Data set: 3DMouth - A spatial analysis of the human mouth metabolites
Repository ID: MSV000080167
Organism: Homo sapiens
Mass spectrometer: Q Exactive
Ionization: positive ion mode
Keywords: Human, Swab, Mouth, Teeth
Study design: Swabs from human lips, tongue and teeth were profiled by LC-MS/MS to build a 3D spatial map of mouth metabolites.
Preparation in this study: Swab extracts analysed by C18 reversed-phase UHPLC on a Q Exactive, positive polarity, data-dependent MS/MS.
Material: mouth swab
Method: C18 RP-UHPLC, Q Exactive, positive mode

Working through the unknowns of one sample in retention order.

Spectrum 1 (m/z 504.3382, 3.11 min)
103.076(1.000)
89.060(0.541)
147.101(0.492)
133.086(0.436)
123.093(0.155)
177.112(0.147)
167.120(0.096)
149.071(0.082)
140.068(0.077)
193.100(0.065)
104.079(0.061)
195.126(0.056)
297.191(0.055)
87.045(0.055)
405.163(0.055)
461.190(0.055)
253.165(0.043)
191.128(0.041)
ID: Ion C22H50NO11+, likely [M+NH4]+ of C22H46O11; structure open. Class: Organooxygen compounds. Estimated probability 0.97.
Assigned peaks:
  m/z 297.191 C13H29O7+
  m/z 253.165 C11H25O6+
  m/z 191.128 C9H19O4+
  m/z 177.112 C8H17O4+
  m/z 147.101 C7H15O3+
  m/z 103.076 C5H11O2+
  m/z 89.060 C4H9O2+
Structure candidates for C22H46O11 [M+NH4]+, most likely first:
  COCCOCCOCCOCCOCCOCCOCCOCCOCCOCCOC, p=27%
  not listed, p=73%

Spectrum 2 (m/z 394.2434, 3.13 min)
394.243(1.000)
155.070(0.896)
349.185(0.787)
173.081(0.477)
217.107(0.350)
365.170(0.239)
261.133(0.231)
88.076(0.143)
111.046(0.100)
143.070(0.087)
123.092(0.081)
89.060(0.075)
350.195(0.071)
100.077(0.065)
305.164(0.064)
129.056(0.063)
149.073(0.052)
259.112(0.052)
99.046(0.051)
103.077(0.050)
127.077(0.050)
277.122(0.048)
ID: Tentative composition C18H36NO8+. A better scan would help confirm this. Estimated probability 0.78.
Assigned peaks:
  m/z 394.243 C18H36NO8+ (precursor)
  m/z 349.185 C16H29O8+
  m/z 261.133 C12H21O6+
  m/z 217.107 C10H17O5+
  m/z 173.081 C8H13O4+
  m/z 143.070 C7H11O3+
  m/z 89.060 C4H9O2+
  m/z 88.076 C4H10NO+

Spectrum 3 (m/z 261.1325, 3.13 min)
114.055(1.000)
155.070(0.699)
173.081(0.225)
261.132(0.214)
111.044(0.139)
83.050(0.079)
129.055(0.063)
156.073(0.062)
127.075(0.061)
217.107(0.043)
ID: Tentative composition C12H21O6+. Estimated probability 0.55.
Assigned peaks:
  m/z 261.132 C12H21O6+ (precursor)
  m/z 217.107 C10H17O5+
  m/z 173.081 C8H13O4+
  m/z 129.055 C6H9O3+
  m/z 127.075 C7H11O2+
  m/z 111.044 C6H7O2+
  m/z 83.050 C5H7O+
Structure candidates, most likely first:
  1,4,7,10-tetraoxacyclohexadecane-11,16-dione, O=C1CCCCC(=O)OCCOCCOCCO1 as [M+H]+, p=30%
  O=C(CCCCC(=O)OCCOCCO)OCCO as [M+H-H2O]+, p=7%
  not listed, p=63%

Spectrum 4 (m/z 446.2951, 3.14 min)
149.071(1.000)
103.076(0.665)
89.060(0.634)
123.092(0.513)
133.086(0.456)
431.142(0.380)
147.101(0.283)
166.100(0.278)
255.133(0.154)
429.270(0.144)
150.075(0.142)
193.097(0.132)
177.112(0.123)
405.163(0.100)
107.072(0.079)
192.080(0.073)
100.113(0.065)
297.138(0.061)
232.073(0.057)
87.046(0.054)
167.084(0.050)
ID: Ion C19H44NO10+, likely [M+NH4]+ of C19H40O10; structure open. Class: Organooxygen compounds. Estimated probability 0.82.
Assigned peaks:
  m/z 429.270 C19H41O10+
  m/z 177.112 C8H17O4+
  m/z 166.100 C10H14O2+•
  m/z 147.101 C7H15O3+
  m/z 103.076 C5H11O2+
  m/z 89.060 C4H9O2+
Structure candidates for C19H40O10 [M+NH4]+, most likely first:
  nonaethylene glycol monomethyl ether, COCCOCCOCCOCCOCCOCCOCCOCCOCCO, p=11%
  not listed, p=89%

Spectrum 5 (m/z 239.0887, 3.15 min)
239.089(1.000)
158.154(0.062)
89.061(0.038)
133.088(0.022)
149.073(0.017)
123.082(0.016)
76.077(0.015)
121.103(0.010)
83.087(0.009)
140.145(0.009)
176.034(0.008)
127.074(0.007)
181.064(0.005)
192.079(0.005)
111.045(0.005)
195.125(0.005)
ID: Composition C10H16NaO5+; not identified further. Another ion of the same compound would help confirm this.

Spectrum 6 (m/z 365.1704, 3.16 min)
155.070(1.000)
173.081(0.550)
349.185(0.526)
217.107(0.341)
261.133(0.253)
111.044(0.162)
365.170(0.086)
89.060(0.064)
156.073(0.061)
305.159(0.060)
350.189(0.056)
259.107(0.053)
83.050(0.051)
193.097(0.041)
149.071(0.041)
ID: Ion C18H25N2O6+, likely [M+H]+ of C18H24N2O6; structure open. A better scan would help confirm this. Estimated probability 0.81.
Assigned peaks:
  m/z 365.170 C18H25N2O6+ (precursor)
  m/z 261.133 C12H21O6+
  m/z 259.107 C14H15N2O3+
  m/z 217.107 C10H17O5+
  m/z 193.097 C10H13N2O2+
  m/z 173.081 C8H13O4+
  m/z 149.071 C8H9N2O+
  m/z 111.044 C6H7O2+
  m/z 89.060 C4H9O2+
  m/z 83.050 C5H7O+

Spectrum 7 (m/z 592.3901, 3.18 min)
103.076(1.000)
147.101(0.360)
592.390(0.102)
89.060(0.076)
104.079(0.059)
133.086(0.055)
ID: Tentatively COCCOCCOCCOCCOCCOCCOCCOCCOCCOCCOCCOCCOC (C26H54O13, [M+NH4]+). Class: Organooxygen compounds. Estimated probability 0.58.
Assigned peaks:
  m/z 592.390 C26H58NO13+ (precursor)
  m/z 147.101 C7H15O3+
  m/z 103.076 C5H11O2+
  m/z 89.060 C4H9O2+
Structure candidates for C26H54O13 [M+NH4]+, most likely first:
  COCCOCCOCCOCCOCCOCCOCCOCCOCCOCCOCCOCCOC, p=58%
  not listed, p=42%

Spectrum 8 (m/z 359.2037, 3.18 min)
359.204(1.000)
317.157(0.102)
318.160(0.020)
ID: Ion C16H32NaO7+, likely [M+Na]+ of C16H32O7; structure open. A better scan would help confirm this. Estimated probability 0.75.
Assigned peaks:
  m/z 359.204 C16H32NaO7+ (precursor)
  m/z 317.157 C13H26NaO7+
Structure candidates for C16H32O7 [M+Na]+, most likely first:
  C=CCOCCOCCOCCOCCOCCOCCOC, p=20%
  not listed, p=80%

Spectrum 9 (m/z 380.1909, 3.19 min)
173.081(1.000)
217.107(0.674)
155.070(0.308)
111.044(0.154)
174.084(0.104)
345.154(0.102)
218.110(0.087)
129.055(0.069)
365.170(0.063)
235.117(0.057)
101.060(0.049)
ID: [M+NH4]+ of C16H26O9, probably O=C(O)CCCCC(=O)OCCOCCOC(=O)CCCCC(=O)O. Class: Carboxylic acids and derivatives. Estimated probability 0.78.
Assigned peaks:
  m/z 345.154 C16H25O8+
  m/z 235.117 C10H19O6+
  m/z 217.107 C10H17O5+
  m/z 173.081 C8H13O4+
  m/z 129.055 C6H9O3+
  m/z 111.044 C6H7O2+
  m/z 101.060 C5H9O2+
Structure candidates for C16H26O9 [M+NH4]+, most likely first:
  O=C(O)CCCCC(=O)OCCOCCOC(=O)CCCCC(=O)O, p=78%
  not listed, p=22%

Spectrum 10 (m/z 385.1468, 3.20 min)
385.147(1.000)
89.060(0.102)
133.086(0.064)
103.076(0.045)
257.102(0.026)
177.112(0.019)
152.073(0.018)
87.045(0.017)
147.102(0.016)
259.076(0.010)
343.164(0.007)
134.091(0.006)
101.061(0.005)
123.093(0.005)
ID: Ion C16H26NaO9+, likely [M+Na]+ of C16H26O9; structure open. Another ion of the same compound would help confirm this. Estimated probability 0.71.
Assigned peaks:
  m/z 385.147 C16H26NaO9+ (precursor)
  m/z 177.112 C8H17O4+
  m/z 147.102 C7H15O3+
  m/z 103.076 C5H11O2+
  m/z 89.060 C4H9O2+
  m/z 87.045 C4H7O2+

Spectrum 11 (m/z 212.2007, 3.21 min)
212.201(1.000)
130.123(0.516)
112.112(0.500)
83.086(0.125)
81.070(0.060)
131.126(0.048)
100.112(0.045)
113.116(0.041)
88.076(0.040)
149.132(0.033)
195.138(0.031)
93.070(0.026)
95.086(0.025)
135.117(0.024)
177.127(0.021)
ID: Ion C13H26NO+, likely [M+H]+ of C13H25NO; structure open. Estimated probability 0.70.
Assigned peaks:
  m/z 212.201 C13H26NO+ (precursor)
  m/z 149.132 C11H17+
  m/z 135.117 C10H15+
  m/z 130.123 C7H16NO+
  m/z 112.112 C7H14N+
  m/z 100.112 C6H14N+
  m/z 95.086 C7H11+
  m/z 93.070 C7H9+
  m/z 88.076 C4H10NO+
  m/z 83.086 C6H11+
  m/z 81.070 C6H9+

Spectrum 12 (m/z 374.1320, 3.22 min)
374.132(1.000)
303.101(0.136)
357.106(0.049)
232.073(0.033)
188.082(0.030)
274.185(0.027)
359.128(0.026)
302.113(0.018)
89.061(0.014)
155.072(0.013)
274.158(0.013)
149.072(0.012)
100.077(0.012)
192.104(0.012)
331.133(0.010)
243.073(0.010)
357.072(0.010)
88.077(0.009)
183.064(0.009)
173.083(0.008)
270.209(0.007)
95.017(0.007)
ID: Precursor loses NH3 to 357.106. Candidate ion formulas, none certain: C16H19F3N3O4+ (score 0.12, explains 62%).

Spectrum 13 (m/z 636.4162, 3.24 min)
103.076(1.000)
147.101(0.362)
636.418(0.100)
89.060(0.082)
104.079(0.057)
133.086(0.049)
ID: Ion C28H62NO14+, likely [M+NH4]+ of C28H58O14; structure open. Class: Organooxygen compounds. Estimated probability 0.87.
Assigned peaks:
  m/z 636.418 C28H62NO14+ (precursor)
  m/z 147.101 C7H15O3+
  m/z 103.076 C5H11O2+
  m/z 89.060 C4H9O2+
Structure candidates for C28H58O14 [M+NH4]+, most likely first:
  COCCOCCOCCOCCOCCOCCOCCOCCOCCOCCOCCOCCOCCOC, p=49%
  not listed, p=51%

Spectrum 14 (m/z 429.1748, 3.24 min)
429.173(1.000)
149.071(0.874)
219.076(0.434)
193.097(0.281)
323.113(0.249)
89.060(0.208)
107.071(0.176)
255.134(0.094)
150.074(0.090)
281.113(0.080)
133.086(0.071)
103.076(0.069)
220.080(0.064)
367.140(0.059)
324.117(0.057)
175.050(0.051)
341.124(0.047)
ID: Composition C18H30NaO10+; not identified further. Another ion of the same compound would help confirm this.

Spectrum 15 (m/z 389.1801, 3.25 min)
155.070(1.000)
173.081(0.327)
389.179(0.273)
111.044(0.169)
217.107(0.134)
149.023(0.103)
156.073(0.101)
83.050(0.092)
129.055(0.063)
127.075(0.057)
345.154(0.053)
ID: Tentatively 1,4,7,14,17-pentaoxacyclotricosane-8,13,18,23-tetrone, O=C1CCCCC(=O)OCCOC(=O)CCCCC(=O)OCCOCCO1 (C18H28O9, [M+H]+). Estimated probability 0.65.
Assigned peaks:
  m/z 389.179 C18H29O9+ (precursor)
  m/z 345.154 C16H25O8+
  m/z 217.107 C10H17O5+
  m/z 173.081 C8H13O4+
  m/z 149.023 C8H5O3+
  m/z 129.055 C6H9O3+
  m/z 127.075 C7H11O2+
  m/z 111.044 C6H7O2+
  m/z 83.050 C5H7O+
Structure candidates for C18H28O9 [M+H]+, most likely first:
  1,4,7,14,17-pentaoxacyclotricosane-8,13,18,23-tetrone, O=C1CCCCC(=O)OCCOC(=O)CCCCC(=O)OCCOCCO1, p=65%
  not listed, p=35%
